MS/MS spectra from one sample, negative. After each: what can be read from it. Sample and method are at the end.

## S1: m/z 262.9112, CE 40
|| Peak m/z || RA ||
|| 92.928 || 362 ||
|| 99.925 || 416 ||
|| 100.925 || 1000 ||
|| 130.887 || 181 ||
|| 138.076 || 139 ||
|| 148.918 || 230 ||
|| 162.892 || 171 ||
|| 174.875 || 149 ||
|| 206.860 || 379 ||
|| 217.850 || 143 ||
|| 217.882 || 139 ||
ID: Likely inorganic or metal-containing ion. The spectrum may be mixed. Retention time: 3.9 min.

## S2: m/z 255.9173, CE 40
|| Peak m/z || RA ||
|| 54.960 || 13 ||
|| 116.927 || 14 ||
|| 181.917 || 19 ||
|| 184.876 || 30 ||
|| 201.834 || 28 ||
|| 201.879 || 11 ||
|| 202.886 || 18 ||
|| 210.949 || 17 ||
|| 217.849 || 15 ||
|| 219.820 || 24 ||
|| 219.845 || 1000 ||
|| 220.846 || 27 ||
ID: Likely inorganic or metal-containing ion. The spectrum may be mixed. Retention time: 3.9 min.

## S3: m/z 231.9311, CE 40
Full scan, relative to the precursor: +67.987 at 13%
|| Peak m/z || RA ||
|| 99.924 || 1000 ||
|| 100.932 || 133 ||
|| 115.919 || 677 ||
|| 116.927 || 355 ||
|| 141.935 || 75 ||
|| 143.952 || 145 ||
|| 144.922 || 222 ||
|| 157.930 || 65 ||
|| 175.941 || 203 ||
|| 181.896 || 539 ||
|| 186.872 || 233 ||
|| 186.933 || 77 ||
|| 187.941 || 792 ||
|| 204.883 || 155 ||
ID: Likely inorganic or metal-containing ion. Retention time: 3.9 min.

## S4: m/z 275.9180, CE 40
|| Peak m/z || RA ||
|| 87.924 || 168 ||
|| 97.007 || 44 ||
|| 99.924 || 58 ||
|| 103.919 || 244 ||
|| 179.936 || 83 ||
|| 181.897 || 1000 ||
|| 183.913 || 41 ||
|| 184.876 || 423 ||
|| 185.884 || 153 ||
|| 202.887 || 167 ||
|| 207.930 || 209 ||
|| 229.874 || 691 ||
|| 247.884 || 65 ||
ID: Likely inorganic or metal-containing ion. The spectrum may be mixed. Retention time: 3.9 min.

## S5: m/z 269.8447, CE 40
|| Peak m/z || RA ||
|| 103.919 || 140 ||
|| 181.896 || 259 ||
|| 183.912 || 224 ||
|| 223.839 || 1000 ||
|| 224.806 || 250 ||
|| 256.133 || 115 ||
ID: Likely inorganic or metal-containing ion. The spectrum may be mixed. Retention time: 3.9 min.

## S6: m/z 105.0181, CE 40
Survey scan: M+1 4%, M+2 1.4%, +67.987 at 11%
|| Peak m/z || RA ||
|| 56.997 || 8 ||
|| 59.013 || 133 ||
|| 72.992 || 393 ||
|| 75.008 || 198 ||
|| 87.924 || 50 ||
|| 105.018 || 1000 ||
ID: Losses from the precursor: CH2O to 75.008, CH4O to 72.992, CH2O2 to 59.013. Peaks explained: 75.008 C2H3O3-, 72.992 C2HO3-, 59.013 C2H3O2-. Tentative composition C3H5O4-. Retention time: 3.9 min.

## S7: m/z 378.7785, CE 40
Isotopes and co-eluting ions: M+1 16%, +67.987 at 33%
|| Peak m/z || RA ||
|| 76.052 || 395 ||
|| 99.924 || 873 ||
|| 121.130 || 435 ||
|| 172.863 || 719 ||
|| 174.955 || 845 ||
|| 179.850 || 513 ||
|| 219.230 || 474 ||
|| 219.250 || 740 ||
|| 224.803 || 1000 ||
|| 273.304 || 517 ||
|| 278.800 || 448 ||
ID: Likely inorganic or metal-containing ion. A better scan would help confirm this. Retention time: 3.9 min.

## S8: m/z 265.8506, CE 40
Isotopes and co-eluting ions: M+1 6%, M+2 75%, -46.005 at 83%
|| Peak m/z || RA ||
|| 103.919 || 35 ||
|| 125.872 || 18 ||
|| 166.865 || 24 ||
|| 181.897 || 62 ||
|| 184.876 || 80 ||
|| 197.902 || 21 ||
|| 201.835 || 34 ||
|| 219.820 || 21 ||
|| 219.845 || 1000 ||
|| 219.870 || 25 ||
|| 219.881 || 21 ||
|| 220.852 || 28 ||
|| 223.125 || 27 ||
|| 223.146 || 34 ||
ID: Likely inorganic or metal-containing ion. Retention time: 3.9 min.

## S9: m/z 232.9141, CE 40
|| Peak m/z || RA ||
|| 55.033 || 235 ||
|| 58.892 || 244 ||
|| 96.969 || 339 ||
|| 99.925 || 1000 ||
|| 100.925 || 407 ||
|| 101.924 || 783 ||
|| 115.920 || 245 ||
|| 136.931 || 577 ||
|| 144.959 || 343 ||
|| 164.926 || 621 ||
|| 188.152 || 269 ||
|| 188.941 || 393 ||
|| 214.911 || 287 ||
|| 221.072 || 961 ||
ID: Likely inorganic or metal-containing ion. The spectrum may be mixed. Retention time: 3.9 min.

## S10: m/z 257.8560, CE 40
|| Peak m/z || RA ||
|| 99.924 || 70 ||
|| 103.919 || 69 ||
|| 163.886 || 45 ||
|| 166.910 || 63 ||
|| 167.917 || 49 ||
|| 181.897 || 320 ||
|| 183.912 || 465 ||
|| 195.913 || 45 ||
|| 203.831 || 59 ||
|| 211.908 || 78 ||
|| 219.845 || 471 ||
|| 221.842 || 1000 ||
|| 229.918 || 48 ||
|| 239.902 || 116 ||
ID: Likely inorganic or metal-containing ion. The spectrum may be mixed. Retention time: 3.9 min.

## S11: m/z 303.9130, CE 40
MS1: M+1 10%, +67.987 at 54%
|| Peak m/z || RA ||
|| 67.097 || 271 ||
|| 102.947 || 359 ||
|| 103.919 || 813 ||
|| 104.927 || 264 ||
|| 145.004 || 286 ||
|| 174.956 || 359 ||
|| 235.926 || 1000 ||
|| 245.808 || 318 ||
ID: Likely inorganic or metal-containing ion. Retention time: 3.9 min.

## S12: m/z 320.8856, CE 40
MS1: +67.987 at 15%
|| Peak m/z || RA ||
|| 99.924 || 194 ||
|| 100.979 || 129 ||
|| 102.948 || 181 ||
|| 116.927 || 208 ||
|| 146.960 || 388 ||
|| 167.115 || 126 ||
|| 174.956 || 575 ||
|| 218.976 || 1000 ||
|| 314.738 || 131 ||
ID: Likely inorganic or metal-containing ion. Retention time: 3.9 min.

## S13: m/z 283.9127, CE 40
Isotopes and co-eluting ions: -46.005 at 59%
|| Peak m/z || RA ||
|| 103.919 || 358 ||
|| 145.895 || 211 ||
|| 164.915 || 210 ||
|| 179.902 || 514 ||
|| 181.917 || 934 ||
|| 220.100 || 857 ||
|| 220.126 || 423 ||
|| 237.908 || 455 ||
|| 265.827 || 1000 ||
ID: Likely inorganic or metal-containing ion. Retention time: 3.9 min.

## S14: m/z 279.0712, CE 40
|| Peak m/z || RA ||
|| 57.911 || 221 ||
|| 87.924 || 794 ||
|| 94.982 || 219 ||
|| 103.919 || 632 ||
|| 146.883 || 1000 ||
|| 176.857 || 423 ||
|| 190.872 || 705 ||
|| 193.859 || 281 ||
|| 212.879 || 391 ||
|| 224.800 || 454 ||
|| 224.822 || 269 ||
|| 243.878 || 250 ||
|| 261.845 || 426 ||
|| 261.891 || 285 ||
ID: Likely inorganic or metal-containing ion. The spectrum may be mixed. Retention time: 3.9 min.

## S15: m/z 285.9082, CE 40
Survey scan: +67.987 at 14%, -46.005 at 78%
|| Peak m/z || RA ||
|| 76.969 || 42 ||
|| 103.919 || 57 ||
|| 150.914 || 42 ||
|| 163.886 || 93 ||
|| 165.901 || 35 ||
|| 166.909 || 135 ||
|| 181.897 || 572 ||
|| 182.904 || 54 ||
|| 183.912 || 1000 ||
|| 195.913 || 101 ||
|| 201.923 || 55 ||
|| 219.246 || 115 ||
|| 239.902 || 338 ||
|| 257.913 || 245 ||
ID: Likely inorganic or metal-containing ion. Retention time: 3.9 min.

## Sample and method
Species: Edwardsiella tarda
Instrument: Agilent 6470A
Strain: ATCC 15947
Time: 5 h
Treatment: control (no arginine)
Material: Bacterial cells
Medium: M9 minimal medium
Sample: sample source: Wild-type
Data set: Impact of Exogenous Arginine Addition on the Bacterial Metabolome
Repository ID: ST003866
